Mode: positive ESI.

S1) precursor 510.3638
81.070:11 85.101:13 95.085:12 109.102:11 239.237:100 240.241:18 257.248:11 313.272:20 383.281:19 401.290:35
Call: Small ions: 85.101 C6H13+, 81.070 C6H9+. Formula: undetermined. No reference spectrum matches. It comes off at 447 s.

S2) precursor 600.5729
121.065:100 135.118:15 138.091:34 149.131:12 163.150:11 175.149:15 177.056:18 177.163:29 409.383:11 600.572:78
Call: [M+H]+ of C40H73NO2; probably N-[2-(4-hydroxyphenyl)ethyl]dotriacontanamide, CCCCCCCCCCCCCCCCCCCCCCCCCCCCCCCC(=O)NCCc1ccc(O)cc1 or a near isomer. Likely class: Phenols. Estimated probability 0.70. It comes off at 695 s.
Structure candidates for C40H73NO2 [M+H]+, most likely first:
N-[2-(4-hydroxyphenyl)ethyl]dotriacontanamide, CCCCCCCCCCCCCCCCCCCCCCCCCCCCCCCC(=O)NCCc1ccc(O)cc1 (70%)
other (30%)
Fragment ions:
600.572 precursor
177.163 C13H21+
175.149 C13H19+
138.091 C8H12NO+
135.118 C10H15+
121.065 C8H9O+

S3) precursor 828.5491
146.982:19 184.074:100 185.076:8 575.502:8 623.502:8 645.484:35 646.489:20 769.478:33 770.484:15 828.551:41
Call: Ion formula probably C46H80NNaO8P+. Likely class: Glycerophospholipids. Estimated probability 0.89. It comes off at 589 s.
Fragment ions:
828.551 precursor
769.478 C43H71NaO8P+ loss of C3H9N
146.982 C2H5NaO4P+

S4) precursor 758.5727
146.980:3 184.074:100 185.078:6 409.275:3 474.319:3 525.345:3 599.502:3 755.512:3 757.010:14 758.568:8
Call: Tentatively the lipid PC 34:2 (C42H80NO8P, [M+H]+). Estimated probability 0.70. It comes off at 741 s.

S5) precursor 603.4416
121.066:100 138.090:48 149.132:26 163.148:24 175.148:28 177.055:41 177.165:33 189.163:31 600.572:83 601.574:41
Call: Ion formula probably C40H59O4+. Estimated probability 0.85. It comes off at 695 s.
Fragment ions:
189.163 C14H21+
177.055 C10H9O3+
175.148 C13H19+
163.148 C12H19+
149.132 C11H17+
121.066 C8H9O+

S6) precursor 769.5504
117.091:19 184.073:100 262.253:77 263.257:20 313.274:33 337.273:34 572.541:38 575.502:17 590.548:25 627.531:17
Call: Ion formula probably C42H78N2O8P+. Estimated probability 0.76. It comes off at 658 s.
Fragment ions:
572.541 C38H70NO2+
337.273 C21H37O3+
313.274 C19H37O3+
262.253 C18H32N+
117.091 C6H13O2+

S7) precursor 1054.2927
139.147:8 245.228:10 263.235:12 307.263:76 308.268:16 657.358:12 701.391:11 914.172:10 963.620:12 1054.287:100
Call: Formula: undetermined. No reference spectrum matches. It comes off at 713 s.

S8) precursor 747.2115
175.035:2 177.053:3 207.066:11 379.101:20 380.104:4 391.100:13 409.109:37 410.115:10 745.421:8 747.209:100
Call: Tentatively Arillanin A, COc1cc(C=CC(=O)OC2C(O)C(CO)OC2(CO)OC2OC(COC(=O)C=Cc3cc(OC)c(O)c(OC)c3)C(O)C(O)C2O)ccc1O or a related isomer (C33H40O18, [M+Na]+). Likely class: Cinnamic acids and derivatives. Estimated probability 0.52. It comes off at 247 s.
Structure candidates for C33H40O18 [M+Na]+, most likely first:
Arillanin A, COc1cc(C=CC(=O)OC2C(O)C(CO)OC2(CO)OC2OC(COC(=O)C=Cc3cc(OC)c(O)c(OC)c3)C(O)C(O)C2O)ccc1O (27%)
COc1cc(C=CC(=O)OCC2OC(OC3(CO)OC(CO)C(O)C3OC(=O)C=Cc3cc(OC)c(O)c(OC)c3)C(O)C(O)C2O)ccc1O (13%)
COc1cc(C=CC(=O)OCC2OC(CO)(OC3OC(CO)C(O)C(OC(=O)C=Cc4cc(OC)c(O)c(OC)c4)C3O)C(O)C2O)ccc1O (6%)
COc1cc(C=CC(=O)OC2C(O)C(CO)OC(OC3(CO)OC(COC(=O)C=Cc4cc(OC)c(O)c(OC)c4)C(O)C3O)C2O)ccc1O (5%)
other (49%)
Fragment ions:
747.209 precursor
409.109 C17H22NaO10+
391.100 C17H20NaO9+
379.101 C16H20NaO9+
207.066 C11H11O4+
177.053 C8H10NaO3+

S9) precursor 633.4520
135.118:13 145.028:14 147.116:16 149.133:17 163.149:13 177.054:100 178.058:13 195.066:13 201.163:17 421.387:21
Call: C41H61O5+; most likely C41H60O5 as [M+H]+. No structure assigned. Estimated probability 0.75. It comes off at 639 s.
Fragment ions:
195.066 C10H11O4+
177.054 C10H9O3+
163.149 C12H19+
149.133 C11H17+
147.116 C11H15+
145.028 C9H5O2+

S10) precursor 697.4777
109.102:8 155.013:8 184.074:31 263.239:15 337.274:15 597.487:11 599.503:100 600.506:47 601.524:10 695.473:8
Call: Losses from the precursor: H3PO4 to 599.503. Formula: undetermined. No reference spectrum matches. It comes off at 602 s.

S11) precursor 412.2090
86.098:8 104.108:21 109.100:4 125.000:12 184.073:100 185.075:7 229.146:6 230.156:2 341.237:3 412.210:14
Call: Tentatively the lipid LPC 9:1;O (C17H34NO8P, [M+H]+). Estimated probability 0.51. It comes off at 210 s.
Fragment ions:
412.210 precursor
125.000 C2H6O4P+
104.108 C5H14NO+

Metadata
Source given for the study: food metagenome
Instrument: maXis
This injection: extract: ethanol-water; material: food; method: C18 reverse phase, positive ESI, maXis Impact HD
Project: GFOP - Food - Plate1-26;28
Tags: Food, Global FoodOmics, GFOP, Beverage
